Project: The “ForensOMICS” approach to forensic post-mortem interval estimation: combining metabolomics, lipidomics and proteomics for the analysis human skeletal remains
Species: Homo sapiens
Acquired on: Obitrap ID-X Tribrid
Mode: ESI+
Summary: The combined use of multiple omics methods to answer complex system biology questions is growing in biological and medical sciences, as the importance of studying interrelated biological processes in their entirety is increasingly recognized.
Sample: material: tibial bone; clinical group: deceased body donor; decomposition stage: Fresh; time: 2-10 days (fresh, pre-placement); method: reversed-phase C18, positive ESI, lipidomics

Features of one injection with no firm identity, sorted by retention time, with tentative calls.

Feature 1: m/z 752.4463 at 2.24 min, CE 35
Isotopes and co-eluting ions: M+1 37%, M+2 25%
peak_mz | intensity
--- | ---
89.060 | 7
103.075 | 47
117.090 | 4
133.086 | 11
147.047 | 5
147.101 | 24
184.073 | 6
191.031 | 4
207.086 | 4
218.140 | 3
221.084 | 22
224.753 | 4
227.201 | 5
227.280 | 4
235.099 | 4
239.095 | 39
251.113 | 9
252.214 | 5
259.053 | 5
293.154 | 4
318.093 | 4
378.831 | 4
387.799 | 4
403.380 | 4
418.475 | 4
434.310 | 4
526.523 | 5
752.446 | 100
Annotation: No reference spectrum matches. No confident formula. Low-mass fragments fit 147.101 C7H15O3+, 133.086 C6H13O3+, 117.090 C6H13O2+, 103.075 C5H11O2+, 89.060 C4H9O2+. Often a marker: 133.086 (polyethylene glycol unit), 89.060 (polyethylene glycol unit); isomers are possible.

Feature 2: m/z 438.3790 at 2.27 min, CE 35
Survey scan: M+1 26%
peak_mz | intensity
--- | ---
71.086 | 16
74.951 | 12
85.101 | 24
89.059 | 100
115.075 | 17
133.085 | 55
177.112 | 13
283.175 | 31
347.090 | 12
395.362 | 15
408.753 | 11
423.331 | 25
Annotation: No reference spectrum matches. No confident formula. Low-mass fragments fit 133.085 C6H13O3+, 115.075 C6H11O2+, 89.059 C4H9O2+, 85.101 C6H13+, 71.086 C5H11+. Often a marker: 133.085 (polyethylene glycol unit), 89.059 (polyethylene glycol unit); isomers are possible.

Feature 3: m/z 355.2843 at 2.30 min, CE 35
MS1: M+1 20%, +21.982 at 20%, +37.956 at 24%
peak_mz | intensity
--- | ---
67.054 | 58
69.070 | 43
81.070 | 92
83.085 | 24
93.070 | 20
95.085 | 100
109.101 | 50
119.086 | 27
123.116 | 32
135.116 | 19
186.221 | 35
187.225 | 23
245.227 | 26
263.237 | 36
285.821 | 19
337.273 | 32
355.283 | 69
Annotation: C21H39O4+; most likely C21H38O4 as [M+H]+. No structure assigned. This scan alone may not settle the call.
Peak assignments: 355.283 C21H39O4+ precursor; 337.273 C21H37O3+ loss of H2O; 263.237 C18H31O+ loss of C3H8O3; 245.227 C18H29+; 135.116 C10H15+; 123.116 C9H15+; 119.086 C9H11+; 109.101 C8H13+; 95.085 C7H11+; 93.070 C7H9+; 83.085 C6H11+; 81.070 C6H9+; 69.070 C5H9+; 67.054 C5H7+

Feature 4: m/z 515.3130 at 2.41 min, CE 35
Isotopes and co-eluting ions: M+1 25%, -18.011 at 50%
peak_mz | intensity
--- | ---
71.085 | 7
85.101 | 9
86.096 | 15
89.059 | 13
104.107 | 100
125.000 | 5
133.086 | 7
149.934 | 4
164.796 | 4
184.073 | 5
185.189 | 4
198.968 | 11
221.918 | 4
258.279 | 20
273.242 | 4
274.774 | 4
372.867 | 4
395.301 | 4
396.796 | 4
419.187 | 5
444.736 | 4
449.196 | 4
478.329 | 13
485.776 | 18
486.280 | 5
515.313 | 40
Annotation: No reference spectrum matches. No confident formula. Low-mass fragments fit 133.086 C6H13O3+, 104.107 C5H14NO+, 89.059 C4H9O2+, 86.096 C5H12N+, 85.101 C6H13+, 71.085 C5H11+. Often a marker: 104.107 (choline); isomers are possible.

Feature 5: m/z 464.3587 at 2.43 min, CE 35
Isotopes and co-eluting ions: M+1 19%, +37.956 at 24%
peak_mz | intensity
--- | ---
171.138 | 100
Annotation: Tentatively Tetraethylene glycol di(2-ethylhexanoate), CCCCC(CC)C(=O)OCCOCCOCCOCCOC(=O)C(CC)CCCC (C24H46O7, [M+NH4]+).
Structure candidates for C24H46O7 [M+NH4]+, most likely first: 0.65 Tetraethylene glycol di(2-ethylhexanoate), CCCCC(CC)C(=O)OCCOCCOCCOCCOC(=O)C(CC)CCCC; 0.04 CCCCCCCC(=O)OCCOCCOCCOCCOC(=O)C(CC)CCCC; 0.03 CC(C)CCCCC(=O)OCCOCCOCCOCCOC(=O)CCCCC(C)C; 0.28 not listed
Peak assignments: 171.138 C10H19O2+

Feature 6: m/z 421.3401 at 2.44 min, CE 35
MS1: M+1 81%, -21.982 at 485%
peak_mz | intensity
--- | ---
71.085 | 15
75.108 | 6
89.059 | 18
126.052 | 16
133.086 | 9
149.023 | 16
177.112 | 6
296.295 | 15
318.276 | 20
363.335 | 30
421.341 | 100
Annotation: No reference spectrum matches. No confident formula. Low-mass fragments fit 133.086 C6H13O3+, 89.059 C4H9O2+, 71.085 C5H11+. Often a marker: 133.086 (polyethylene glycol unit), 89.059 (polyethylene glycol unit); isomers are possible.

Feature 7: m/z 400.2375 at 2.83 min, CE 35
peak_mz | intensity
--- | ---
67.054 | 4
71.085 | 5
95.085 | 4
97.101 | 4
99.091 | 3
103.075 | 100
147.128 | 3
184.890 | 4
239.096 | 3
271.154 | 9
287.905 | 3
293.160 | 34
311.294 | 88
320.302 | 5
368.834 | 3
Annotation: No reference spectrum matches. No confident formula. Low-mass fragments fit 103.075 C5H11O2+, 71.085 C5H11+.

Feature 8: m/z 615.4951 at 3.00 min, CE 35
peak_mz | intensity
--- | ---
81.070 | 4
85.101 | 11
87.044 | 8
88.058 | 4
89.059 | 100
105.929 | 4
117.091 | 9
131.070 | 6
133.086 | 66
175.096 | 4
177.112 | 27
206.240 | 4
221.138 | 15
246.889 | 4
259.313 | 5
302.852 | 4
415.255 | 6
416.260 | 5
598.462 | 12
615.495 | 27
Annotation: Ion formula probably C37H68NaO5+. The call may need more than this one scan.
Peak assignments: 615.495 C37H68NaO5+ precursor; 175.096 C8H15O4+; 131.070 C6H11O3+; 117.091 C6H13O2+; 87.044 C4H7O2+; 85.101 C6H13+; 81.070 C6H9+

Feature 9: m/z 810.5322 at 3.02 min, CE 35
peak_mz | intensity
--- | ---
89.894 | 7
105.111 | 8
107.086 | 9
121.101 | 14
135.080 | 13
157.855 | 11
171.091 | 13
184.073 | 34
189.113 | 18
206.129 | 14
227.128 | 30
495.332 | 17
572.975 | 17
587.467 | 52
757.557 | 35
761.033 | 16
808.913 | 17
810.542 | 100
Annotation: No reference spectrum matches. No confident formula. Low-mass fragments fit 171.091 C11H11N2+, 135.080 C9H11O+, 121.101 C9H13+, 107.086 C8H11+.

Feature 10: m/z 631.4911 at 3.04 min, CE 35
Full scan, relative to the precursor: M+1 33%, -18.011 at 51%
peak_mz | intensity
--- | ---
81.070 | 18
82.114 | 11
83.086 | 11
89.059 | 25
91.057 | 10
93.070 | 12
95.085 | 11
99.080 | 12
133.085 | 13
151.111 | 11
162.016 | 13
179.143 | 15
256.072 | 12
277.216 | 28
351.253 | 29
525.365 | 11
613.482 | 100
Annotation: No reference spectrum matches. No confident formula. Low-mass fragments fit 151.111 C10H15O+, 133.085 C6H13O3+, 99.080 C6H11O+, 95.085 C7H11+, 93.070 C7H9+, 89.059 C4H9O2+, 83.086 C6H11+, 81.070 C6H9+. Often a marker: 89.059 (polyethylene glycol unit); isomers are possible.

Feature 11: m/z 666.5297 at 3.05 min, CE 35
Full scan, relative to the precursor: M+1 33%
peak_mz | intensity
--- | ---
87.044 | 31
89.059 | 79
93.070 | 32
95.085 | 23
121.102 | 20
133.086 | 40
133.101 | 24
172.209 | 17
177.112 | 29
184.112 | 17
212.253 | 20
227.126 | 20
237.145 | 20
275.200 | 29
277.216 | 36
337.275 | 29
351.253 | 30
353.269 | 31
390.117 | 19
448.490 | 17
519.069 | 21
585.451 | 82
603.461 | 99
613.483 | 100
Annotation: Ion formula probably C39H72NO7+. This scan alone may not settle the call.
Peak assignments: 613.483 C39H65O5+ loss of 2 H2O + NH3; 603.461 C37H63O6+ loss of C2H9NO; 585.451 C37H61O5+ loss of C2H11NO2; 353.269 C21H37O4+; 351.253 C21H35O4+; 337.275 C24H35N+•; 277.216 C18H29O2+; 275.200 C18H27O2+; 227.126 C12H19O4+; 184.112 C13H14N+; 133.101 C10H13+; 121.102 C9H13+; 95.085 C7H11+; 93.070 C7H9+; 87.044 C4H7O2+

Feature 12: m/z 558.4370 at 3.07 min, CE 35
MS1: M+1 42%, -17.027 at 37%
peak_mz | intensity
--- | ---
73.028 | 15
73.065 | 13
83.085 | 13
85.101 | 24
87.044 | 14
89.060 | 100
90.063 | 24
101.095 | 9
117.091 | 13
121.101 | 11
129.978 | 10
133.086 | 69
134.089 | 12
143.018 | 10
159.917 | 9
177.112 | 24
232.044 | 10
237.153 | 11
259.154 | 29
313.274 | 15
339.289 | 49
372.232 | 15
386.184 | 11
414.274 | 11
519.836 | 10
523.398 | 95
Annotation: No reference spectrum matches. Candidate ion formulas, none certain: C31H60NO7+, score 0.68. Under C31H60NO7+: fragments: 523.398 C31H55O6+, 339.289 C21H39O3+, 313.274 C19H37O3+, 259.154 C13H23O5+, 143.018 C2H7O7+, 121.101 C9H13+, 117.091 C6H13O2+, 101.095 C6H13O+, 87.044 C4H7O2+, 85.101 C6H13+, 83.085 C6H11+, 73.065 C4H9O+, 73.028 C3H5O2+. Losses from the precursor: H2O + NH3 to 523.398.

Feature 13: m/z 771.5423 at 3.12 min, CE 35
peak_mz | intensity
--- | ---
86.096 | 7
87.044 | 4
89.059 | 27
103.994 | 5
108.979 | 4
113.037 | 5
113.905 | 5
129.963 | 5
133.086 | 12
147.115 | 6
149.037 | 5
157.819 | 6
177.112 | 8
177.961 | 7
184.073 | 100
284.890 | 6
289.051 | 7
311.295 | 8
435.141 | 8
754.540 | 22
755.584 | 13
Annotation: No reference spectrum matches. No confident formula. Low-mass fragments fit 133.086 C6H13O3+, 89.059 C4H9O2+, 86.096 C5H12N+. Often a marker: 89.059 (polyethylene glycol unit); isomers are possible.

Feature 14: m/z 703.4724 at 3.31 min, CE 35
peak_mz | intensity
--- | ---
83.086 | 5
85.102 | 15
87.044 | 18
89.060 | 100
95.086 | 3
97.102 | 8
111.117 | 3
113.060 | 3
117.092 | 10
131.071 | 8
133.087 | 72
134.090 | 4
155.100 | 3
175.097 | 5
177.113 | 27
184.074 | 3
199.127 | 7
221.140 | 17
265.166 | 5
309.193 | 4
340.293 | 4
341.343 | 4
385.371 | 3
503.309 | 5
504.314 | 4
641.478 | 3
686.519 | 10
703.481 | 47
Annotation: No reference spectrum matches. No confident formula. Low-mass fragments fit 89.060 C4H9O2+, 87.044 C4H7O2+, 85.102 C6H13+, 83.086 C6H11+. Often a marker: 89.060 (polyethylene glycol unit); isomers are possible. The spectrum may be mixed.

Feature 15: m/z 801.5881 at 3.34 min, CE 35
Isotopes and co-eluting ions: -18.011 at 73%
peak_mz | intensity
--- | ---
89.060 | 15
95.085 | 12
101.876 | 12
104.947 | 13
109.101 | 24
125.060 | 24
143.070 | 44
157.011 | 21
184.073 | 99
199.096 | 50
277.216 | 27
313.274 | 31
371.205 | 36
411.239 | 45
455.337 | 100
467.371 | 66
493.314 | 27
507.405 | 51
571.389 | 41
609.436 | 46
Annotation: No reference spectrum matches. No confident formula. Low-mass fragments fit 143.070 C7H11O3+, 125.060 C7H9O2+, 109.101 C8H13+, 95.085 C7H11+, 89.060 C4H9O2+.
